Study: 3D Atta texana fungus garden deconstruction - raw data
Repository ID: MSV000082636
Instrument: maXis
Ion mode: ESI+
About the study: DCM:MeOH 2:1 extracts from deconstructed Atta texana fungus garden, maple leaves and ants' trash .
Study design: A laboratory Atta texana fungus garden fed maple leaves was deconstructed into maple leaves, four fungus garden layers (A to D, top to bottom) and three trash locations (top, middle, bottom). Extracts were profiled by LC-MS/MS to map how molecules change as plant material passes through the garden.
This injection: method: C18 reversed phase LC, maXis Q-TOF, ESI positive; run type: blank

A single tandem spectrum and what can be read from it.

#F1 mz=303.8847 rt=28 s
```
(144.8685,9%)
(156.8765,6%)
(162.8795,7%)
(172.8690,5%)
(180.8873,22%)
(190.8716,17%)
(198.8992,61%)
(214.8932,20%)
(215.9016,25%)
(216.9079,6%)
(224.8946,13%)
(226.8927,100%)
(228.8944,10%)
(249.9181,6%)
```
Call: Likely inorganic or metal-containing ion.
